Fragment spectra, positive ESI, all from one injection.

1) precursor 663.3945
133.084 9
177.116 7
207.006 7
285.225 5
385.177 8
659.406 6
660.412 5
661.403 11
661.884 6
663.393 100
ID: Ion formula probably C33H59O13+. A better scan would help confirm this. It comes off at 6.0 min.

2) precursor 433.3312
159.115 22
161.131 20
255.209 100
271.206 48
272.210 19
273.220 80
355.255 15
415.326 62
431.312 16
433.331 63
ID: Peaks explained: 273.220 C19H29O+, 271.206 C19H27O+, 255.209 C19H27+, 161.131 C12H17+, 159.115 C12H15+. Likely formula C27H44O4 ([M+H]+, ion C27H45O4+). It comes off at 6.1 min.

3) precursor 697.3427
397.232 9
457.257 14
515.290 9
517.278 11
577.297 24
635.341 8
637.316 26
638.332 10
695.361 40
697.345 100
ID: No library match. Formula: undetermined. Precursor loses C2H4O2 to 637.316, C6H12O6 to 517.278. It comes off at 6.0 min.

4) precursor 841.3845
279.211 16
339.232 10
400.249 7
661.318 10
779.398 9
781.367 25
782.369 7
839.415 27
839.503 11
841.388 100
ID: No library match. Formula: undetermined. Precursor loses C6H12O6 to 661.318. It comes off at 6.0 min.

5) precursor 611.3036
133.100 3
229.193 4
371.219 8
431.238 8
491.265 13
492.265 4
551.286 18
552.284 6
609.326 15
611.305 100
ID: Ion formula probably C29H48NaO12+. A better scan would help confirm this. It comes off at 6.0 min.

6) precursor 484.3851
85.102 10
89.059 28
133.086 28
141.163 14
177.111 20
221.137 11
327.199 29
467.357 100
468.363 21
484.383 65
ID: Assigned ions: 467.357 C24H51O8+, 327.199 C14H31O8+, 177.111 C8H17O4+, 141.163 C10H21+, 133.086 C6H13O3+, 89.059 C4H9O2+. Tentatively CCCCCCCCCCOCCOCCOCCOCCOCCOCCOCCO or a related isomer (C24H50O8, [M+NH4]+). Class: Organooxygen compounds. It comes off at 5.9 min.
Possible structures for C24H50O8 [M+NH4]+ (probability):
57% CCCCCCCCCCOCCOCCOCCOCCOCCOCCOCCO
6% CC(C)CCCCCCCOCCOCCOCCOCCOCCOCCOCCO
37% something else

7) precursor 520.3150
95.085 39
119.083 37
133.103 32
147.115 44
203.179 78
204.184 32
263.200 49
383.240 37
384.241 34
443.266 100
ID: Ion formula probably C25H46NO10+. A better scan would help confirm this. It comes off at 5.8 min.

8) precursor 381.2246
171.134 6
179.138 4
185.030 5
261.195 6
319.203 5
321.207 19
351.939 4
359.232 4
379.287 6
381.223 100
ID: Ion formula probably C19H34NaO6+. A better scan would help confirm this. It comes off at 6.1 min.

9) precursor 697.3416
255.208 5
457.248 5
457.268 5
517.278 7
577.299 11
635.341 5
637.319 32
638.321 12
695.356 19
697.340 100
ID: Ion formula probably C33H54NaO14+. A better scan would help confirm this. It comes off at 6.1 min.

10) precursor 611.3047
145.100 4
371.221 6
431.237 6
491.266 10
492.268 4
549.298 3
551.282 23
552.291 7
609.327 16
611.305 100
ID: Ion formula probably C29H48NaO12+. A better scan would help confirm this. It comes off at 5.9 min.

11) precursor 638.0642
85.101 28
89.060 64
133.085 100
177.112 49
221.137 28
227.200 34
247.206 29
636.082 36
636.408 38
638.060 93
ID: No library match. Formula: undetermined. By mass alone: 89.060 C4H9O2+, 85.101 C6H13+. Commonly read as 89.060 (polyethylene glycol unit), though other structures fit. It comes off at 6.1 min.

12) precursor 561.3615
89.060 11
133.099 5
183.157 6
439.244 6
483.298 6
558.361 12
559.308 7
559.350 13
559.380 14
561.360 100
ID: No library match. Formula: undetermined. It comes off at 6.0 min.

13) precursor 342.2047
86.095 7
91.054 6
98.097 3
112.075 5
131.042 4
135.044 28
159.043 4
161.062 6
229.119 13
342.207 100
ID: Ion formula probably C21H28NO3+. Class: Benzodioxoles. It comes off at 6.0 min.

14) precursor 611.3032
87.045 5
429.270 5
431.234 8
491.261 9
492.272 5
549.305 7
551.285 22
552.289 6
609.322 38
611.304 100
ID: Ion formula probably C29H48NaO12+. A better scan would help confirm this. It comes off at 5.9 min.

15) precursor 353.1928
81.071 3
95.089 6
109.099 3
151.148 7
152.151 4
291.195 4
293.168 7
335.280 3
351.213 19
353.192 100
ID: Ion formula probably C17H30NaO6+. It comes off at 5.8 min.

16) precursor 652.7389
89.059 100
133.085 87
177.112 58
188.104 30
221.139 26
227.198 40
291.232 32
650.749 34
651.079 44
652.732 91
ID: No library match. Formula: undetermined. By mass alone: 89.059 C4H9O2+. Commonly read as 89.059 (polyethylene glycol unit), though other structures fit. It comes off at 6.1 min.

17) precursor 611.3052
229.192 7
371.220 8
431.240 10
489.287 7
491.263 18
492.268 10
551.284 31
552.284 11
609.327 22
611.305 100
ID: Ion formula probably C29H48NaO12+. A better scan would help confirm this. It comes off at 6.0 min.

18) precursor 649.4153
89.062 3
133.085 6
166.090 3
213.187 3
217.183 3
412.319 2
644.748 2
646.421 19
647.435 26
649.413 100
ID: Ion formula probably C31H62NaO12+. This ion alone may not settle the call. It comes off at 5.9 min.

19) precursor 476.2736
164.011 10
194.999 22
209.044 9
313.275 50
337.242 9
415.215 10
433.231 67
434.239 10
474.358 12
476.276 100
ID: Likely the lipid LPE 16:0 (C21H44NO7P, [M+Na]+). It comes off at 5.8 min.

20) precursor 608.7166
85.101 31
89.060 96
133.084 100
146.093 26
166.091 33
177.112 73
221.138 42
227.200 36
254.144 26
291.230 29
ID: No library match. Formula: undetermined. By mass alone: 89.060 C4H9O2+, 85.101 C6H13+. Commonly read as 89.060 (polyethylene glycol unit), though other structures fit. It comes off at 6.2 min.

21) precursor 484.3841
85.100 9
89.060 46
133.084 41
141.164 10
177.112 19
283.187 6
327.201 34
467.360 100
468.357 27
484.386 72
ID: Ion formula probably C24H54NO8+. A better scan would help confirm this. It comes off at 5.9 min.

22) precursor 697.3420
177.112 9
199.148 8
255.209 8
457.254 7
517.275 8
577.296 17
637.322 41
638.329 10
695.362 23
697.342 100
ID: Ion formula probably C33H54NaO14+. A better scan would help confirm this. It comes off at 6.1 min.

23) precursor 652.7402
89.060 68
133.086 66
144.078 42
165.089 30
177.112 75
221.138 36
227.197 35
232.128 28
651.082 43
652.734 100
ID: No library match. Formula: undetermined. By mass alone: 133.086 C6H13O3+. Commonly read as 133.086 (polyethylene glycol unit), though other structures fit. It comes off at 6.1 min.

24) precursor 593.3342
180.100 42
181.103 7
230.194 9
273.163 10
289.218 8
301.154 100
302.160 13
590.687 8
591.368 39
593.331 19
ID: Fragments: 301.154 C17H21N2O3+, 273.163 C21H21+, 180.100 C10H14NO2+. Likely formula C33H44N4O6 ([M+H]+, ion C33H45N4O6+). Class: Tetrapyrroles and derivatives. It comes off at 6.0 min.
Possible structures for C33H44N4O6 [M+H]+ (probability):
25% Urobilinogen, CCC1=C(C)C(Cc2[nH]c(Cc3[nH]c(CC4NC(=O)C(C)=C4CC)c(C)c3CCC(=O)O)c(CCC(=O)O)c2C)NC1=O
6% CCC1=C(C)C(Cc2[nH]c(Cc3[nH]c(C=C4NC(=O)C(C)C4CC)c(C)c3CCC(O)O)c(CCC(=O)O)c2C)=NC1=O
4% CCC1=C(C)C(Cc2[nH]c(Cc3[nH]c(C=C4NC(O)C(C)C4CC)c(C)c3CCC(=O)O)c(CCC(=O)O)c2C)=NC1=O
3% C=CC1=C(C)C(Cc2[nH]c(Cc3[nH]c(C=C4NC(=O)C(C)C4CC)c(C)c3CCC(O)O)c(CCC(=O)O)c2C)NC1=O
62% something else

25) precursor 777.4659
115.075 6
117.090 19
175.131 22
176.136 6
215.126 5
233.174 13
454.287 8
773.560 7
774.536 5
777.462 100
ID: Ion formula probably C37H70NaO15+. This ion alone may not settle the call. It comes off at 5.8 min.

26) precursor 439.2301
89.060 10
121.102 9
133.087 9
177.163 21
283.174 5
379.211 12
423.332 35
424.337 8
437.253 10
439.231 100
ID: Fragments: 379.211 C21H31O6+, 177.163 C13H21+, 89.060 C4H9O2+. Likely formula C21H36O8 ([M+Na]+, ion C21H36NaO8+). It comes off at 5.9 min.

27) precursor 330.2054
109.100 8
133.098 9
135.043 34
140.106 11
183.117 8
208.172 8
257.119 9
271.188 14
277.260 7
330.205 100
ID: Likely formula C20H27NO3 ([M+H]+, ion C20H28NO3+). It comes off at 5.8 min.

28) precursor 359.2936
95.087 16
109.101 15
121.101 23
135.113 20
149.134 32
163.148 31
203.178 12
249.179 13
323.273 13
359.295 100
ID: The ion is C24H39O2+. It comes off at 6.2 min.

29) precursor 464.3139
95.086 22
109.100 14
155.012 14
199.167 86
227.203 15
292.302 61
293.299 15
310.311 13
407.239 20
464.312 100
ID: A weak lead: LPE O-18:2, C23H46NO6P, [M+H]+. A better scan would help confirm this. It comes off at 6.1 min.

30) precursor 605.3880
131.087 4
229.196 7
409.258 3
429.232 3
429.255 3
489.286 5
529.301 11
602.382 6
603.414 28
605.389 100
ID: The ion is C29H58NaO11+. This ion alone may not settle the call. It comes off at 5.9 min.

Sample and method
Sample origin: Homo sapiens
Mass spectrometer: maXis
Study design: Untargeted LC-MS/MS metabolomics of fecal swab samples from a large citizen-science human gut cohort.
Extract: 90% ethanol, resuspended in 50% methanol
Clinical group: unhealthy (not otherwise specified)
Material: feces
Data set: AmericanGut3K dataset
Keywords: Fecal
MassIVE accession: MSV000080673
